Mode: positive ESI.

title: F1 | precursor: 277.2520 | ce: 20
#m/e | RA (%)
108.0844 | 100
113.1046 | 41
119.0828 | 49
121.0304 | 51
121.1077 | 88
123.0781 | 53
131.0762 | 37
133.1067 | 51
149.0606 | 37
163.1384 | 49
Ion formula probably C19H33O+. This scan alone may not settle the call. Some main peaks are unassigned, so the spectrum may be mixed. RT = 2.2 min

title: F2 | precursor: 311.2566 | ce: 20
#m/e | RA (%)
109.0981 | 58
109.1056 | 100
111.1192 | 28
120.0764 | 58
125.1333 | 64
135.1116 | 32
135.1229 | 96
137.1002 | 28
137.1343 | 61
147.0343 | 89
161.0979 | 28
The ion is C19H35O3+. This scan alone may not settle the call. Some main peaks are unassigned, so the spectrum may be mixed. RT = 2.2 min

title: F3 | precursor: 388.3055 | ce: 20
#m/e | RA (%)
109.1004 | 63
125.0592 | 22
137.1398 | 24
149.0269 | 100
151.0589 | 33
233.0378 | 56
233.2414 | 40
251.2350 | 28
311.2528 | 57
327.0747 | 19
Ion formula probably C21H42NO5+. This ion alone may not settle the call. RT = 2.2 min

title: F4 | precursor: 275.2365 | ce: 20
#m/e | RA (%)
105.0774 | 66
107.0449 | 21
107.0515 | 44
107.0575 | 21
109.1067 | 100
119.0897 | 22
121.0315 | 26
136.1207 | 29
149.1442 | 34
Ion formula probably C19H31O+. This scan alone may not settle the call. Some main peaks are unassigned, so the spectrum may be mixed. RT = 2.2 min

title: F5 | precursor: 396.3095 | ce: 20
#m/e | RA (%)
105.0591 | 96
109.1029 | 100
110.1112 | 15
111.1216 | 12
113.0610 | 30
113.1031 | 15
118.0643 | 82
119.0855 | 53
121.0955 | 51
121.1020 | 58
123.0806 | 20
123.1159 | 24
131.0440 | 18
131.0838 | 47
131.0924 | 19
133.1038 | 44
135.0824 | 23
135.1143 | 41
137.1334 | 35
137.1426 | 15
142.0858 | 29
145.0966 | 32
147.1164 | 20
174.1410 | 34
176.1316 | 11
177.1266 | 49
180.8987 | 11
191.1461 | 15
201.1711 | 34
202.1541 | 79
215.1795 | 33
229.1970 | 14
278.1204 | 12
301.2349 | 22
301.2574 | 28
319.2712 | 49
Ion formula probably C23H42NO4+. Some main peaks are unassigned, so the spectrum may be mixed. RT = 2.2 min

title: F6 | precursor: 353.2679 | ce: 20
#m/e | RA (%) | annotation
103.0513 | 3 | 
105.0640 | 28 | 
107.0463 | 23 | 
107.0851 | 6 | C8H11+
109.0617 | 3 | 
109.0706 | 8 | 
113.0595 | 100 | C6H9O2+
114.0585 | 13 | 
114.0666 | 3 | 
121.1021 | 4 | 
133.0880 | 4 | 
135.1197 | 3 | 
136.1110 | 4 | 
147.1062 | 6 | 
149.1302 | 6 | 
151.1188 | 4 | 
163.1539 | 7 | 
190.1148 | 3 | 
249.0011 | 3 | 
272.2006 | 4 | 
275.2290 | 5 | 
293.2449 | 6 | 
Ion formula probably C21H37O4+. This scan alone may not settle the call. RT = 2.2 min

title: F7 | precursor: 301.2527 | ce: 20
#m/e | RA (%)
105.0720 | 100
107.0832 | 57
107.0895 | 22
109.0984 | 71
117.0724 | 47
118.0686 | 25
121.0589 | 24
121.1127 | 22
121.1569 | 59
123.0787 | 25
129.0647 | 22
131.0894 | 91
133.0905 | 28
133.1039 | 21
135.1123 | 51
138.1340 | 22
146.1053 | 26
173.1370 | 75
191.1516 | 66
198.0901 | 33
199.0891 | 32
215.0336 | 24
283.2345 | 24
The ion is C21H33O+. This scan alone may not settle the call. Some main peaks are unassigned, so the spectrum may be mixed. RT = 2.2 min

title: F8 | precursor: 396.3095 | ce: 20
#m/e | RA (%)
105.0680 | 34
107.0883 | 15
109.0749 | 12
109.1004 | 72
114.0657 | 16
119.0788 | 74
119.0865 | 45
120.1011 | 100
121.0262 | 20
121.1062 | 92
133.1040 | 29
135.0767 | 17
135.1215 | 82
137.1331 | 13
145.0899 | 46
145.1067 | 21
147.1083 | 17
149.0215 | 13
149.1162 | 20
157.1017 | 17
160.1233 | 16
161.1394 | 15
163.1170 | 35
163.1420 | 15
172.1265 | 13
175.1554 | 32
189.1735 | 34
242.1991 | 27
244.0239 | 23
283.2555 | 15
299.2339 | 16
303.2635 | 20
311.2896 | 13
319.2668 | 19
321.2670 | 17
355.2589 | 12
Ion formula probably C23H42NO4+. Some main peaks are unassigned, so the spectrum may be mixed. RT = 2.2 min

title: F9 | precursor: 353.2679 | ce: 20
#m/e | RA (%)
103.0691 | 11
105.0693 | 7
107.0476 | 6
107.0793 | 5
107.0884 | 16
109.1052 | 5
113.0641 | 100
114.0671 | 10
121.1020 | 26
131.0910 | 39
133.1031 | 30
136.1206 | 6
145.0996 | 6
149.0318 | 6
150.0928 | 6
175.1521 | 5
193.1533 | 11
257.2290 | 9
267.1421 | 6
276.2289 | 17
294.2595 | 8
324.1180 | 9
Ion formula probably C21H37O4+. This scan alone may not settle the call. Some main peaks are unassigned, so the spectrum may be mixed. RT = 2.2 min

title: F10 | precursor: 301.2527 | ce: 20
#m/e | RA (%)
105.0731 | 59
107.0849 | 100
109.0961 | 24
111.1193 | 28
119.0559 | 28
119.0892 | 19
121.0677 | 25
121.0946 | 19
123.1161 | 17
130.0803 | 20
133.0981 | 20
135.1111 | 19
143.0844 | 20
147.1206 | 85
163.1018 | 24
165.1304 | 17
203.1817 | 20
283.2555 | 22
The ion is C21H33O+. This scan alone may not settle the call. Some main peaks are unassigned, so the spectrum may be mixed. RT = 2.2 min

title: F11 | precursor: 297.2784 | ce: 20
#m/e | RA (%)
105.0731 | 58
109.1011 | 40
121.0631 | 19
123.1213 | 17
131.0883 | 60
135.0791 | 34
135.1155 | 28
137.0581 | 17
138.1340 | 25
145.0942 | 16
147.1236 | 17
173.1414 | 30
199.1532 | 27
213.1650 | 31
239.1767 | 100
Fragments with one fitting formula: 109.1011 C8H13+. No confident formula. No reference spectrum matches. RT = 2.2 min

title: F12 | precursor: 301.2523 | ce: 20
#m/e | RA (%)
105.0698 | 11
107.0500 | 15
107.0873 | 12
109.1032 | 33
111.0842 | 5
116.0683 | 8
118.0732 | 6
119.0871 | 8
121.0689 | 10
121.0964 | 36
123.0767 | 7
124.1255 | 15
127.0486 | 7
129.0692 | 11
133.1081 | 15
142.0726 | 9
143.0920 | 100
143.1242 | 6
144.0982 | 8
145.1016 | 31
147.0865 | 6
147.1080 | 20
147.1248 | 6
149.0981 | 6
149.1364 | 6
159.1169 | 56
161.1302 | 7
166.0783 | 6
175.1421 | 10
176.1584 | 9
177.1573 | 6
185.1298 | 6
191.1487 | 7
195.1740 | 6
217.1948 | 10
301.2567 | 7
The ion is C21H33O+. This scan alone may not settle the call. Some main peaks are unassigned, so the spectrum may be mixed. RT = 2.2 min

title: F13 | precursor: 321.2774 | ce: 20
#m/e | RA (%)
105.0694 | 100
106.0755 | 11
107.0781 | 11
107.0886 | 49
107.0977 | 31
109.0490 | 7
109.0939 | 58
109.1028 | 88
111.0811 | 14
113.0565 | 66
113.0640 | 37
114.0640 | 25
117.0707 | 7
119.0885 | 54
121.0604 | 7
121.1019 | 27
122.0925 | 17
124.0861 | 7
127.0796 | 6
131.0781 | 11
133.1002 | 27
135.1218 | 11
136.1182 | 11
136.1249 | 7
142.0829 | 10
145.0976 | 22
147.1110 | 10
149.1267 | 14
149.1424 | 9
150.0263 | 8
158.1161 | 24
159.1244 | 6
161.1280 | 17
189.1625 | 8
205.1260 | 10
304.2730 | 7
The ion is C21H37O2+. Some main peaks are unassigned, so the spectrum may be mixed. RT = 2.2 min

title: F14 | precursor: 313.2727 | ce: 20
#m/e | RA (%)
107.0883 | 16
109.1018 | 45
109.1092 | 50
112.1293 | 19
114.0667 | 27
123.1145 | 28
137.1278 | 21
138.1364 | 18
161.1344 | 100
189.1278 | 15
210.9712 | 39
Ion formula probably C19H37O3+. Some main peaks are unassigned, so the spectrum may be mixed. RT = 2.2 min

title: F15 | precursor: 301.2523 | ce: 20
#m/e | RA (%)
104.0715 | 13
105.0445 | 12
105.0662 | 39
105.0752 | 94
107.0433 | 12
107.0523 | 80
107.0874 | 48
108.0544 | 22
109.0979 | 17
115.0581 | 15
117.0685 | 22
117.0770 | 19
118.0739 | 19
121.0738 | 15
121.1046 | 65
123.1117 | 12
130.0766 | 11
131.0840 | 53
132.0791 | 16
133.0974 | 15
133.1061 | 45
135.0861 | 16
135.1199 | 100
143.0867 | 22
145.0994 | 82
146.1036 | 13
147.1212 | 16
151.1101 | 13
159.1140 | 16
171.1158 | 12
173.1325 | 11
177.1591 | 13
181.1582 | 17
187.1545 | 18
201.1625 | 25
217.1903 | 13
The ion is C21H33O+. This scan alone may not settle the call. Some main peaks are unassigned, so the spectrum may be mixed. RT = 2.2 min

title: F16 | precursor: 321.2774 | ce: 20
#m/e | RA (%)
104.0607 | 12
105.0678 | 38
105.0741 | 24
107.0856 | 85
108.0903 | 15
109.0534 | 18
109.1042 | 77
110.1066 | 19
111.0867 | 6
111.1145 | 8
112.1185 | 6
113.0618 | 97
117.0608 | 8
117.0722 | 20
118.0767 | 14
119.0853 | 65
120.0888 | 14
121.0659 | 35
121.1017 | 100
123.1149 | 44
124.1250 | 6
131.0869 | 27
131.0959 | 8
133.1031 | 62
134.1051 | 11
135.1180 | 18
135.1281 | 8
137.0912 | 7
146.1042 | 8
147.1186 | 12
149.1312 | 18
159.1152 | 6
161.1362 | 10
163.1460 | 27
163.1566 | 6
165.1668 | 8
The ion is C21H37O2+. This scan alone may not settle the call. Some main peaks are unassigned, so the spectrum may be mixed. RT = 2.2 min

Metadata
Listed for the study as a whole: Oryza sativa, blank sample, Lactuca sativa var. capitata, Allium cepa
Mass spectrometer: Waters Xevo G2 Q-Tof
Sample metadata: tissue: pericarp; organism: Persea americana
Title: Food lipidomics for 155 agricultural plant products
